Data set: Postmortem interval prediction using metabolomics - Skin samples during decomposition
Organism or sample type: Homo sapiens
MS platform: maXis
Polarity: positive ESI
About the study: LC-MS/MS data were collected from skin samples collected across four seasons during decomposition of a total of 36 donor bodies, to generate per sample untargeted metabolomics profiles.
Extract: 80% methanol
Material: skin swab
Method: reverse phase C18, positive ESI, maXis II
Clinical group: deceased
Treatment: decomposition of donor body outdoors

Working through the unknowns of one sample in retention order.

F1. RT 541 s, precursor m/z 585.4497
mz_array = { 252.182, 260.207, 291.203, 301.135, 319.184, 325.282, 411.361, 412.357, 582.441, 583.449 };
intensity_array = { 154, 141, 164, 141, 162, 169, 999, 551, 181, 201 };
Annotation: Ion formula probably C35H62NaO5+. Another ion of the same compound would help confirm this.

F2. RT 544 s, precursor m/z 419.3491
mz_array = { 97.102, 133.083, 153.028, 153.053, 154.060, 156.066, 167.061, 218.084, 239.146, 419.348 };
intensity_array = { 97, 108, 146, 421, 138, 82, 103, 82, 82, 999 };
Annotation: Ion formula probably C27H47O3+. This scan alone may not settle the call.

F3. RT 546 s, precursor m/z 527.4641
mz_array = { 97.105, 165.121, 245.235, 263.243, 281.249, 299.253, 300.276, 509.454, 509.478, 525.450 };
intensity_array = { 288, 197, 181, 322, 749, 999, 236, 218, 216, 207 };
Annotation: Ion formula probably C32H63O5+. Much of the strong signal is not assigned to this ion.

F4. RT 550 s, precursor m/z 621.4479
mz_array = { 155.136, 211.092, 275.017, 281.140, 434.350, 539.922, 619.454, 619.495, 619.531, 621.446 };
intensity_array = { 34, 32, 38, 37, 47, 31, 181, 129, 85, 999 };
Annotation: Ion formula probably C38H62NaO5+. Another ion of the same compound would help confirm this.

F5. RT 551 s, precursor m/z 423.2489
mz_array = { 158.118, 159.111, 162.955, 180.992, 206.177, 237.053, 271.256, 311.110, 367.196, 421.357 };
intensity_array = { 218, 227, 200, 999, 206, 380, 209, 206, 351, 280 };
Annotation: Ion formula probably C20H40O7P+. This scan alone may not settle the call. Much of the strong signal is not assigned to this ion.

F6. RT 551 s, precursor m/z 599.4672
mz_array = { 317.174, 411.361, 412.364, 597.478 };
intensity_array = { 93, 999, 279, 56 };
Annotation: C38H63O5+; most likely C38H62O5 as [M+H]+. No structure assigned. This scan alone may not settle the call.
Peak formulas, by exact mass: 411.361 = C29H47O+ (C9H16O4 lost); 317.174 = C19H25O4+
Chance of each structure for C38H62O5 [M+H]+: CCC(CCC(C)C1CCC2C3C(=O)C=C4CC(OC(=O)CCCCCCCC(=O)O)CCC4(C)C3CCC12C)C(C)C (in silico) (0.13); none of these (0.87)

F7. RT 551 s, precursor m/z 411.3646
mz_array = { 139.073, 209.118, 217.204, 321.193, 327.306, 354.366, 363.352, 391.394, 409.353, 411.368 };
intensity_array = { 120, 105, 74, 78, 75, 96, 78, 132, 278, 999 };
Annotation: Unknown.

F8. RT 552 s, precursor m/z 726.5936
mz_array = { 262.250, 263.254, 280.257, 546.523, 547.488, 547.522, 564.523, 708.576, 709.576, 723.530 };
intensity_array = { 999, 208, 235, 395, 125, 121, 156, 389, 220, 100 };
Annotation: A weak lead: HexCer 36:2;O2, C42H79NO8, [M+H]+. This scan alone may not settle the call.
Peak formulas, by exact mass: 708.576 = C42H78NO7+ (H2O lost); 547.522 = C40H67+ (C2H13NO8 lost); 546.523 = C36H68NO2+ (C6H12O6 lost); 262.250 = C18H32N+

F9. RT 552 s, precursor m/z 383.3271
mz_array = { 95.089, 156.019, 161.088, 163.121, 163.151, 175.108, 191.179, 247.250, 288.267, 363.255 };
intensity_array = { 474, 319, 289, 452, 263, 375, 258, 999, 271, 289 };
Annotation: No confident match or formula.

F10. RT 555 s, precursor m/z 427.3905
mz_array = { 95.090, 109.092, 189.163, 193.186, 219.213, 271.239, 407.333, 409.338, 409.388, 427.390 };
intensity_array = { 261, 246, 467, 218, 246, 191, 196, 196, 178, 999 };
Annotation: Ion formula probably C30H51O+. Much of the strong signal is not assigned to this ion.

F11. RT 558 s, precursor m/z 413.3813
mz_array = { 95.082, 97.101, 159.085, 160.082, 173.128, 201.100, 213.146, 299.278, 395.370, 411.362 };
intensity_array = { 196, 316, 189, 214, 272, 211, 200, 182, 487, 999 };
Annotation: Precursor loses H2O to 395.370. Low-mass fragments fit 97.101 C7H13+. Candidate ion formulas, none certain: C29H49O+ (32% of fragment height); C26H53OS+ (41% of fragment height).

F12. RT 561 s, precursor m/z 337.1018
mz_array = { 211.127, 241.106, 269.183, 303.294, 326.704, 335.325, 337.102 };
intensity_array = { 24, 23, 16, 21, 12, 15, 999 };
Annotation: Ion formula probably C18H18NaO5+. Another ion of the same compound would help confirm this.

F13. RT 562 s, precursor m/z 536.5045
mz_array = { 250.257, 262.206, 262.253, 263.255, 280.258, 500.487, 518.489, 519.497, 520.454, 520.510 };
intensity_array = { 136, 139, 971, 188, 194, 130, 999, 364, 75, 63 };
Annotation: A weak lead: Cer 34:2;O2, C34H65NO3, [M+H]+.
Peak formulas, by exact mass: 518.489 = C34H64NO2+ (H2O lost); 500.487 = C34H62NO+ (2 H2O lost); 262.253 = C18H32N+

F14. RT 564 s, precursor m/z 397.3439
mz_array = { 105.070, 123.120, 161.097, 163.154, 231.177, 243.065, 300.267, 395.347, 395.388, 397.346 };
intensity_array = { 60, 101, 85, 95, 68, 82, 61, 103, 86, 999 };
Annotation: Ion formula probably C28H45O+. This scan alone may not settle the call.

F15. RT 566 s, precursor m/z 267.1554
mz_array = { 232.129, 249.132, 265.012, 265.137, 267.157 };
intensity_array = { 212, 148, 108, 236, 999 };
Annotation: Ion formula probably C15H23O4+. This scan alone may not settle the call.
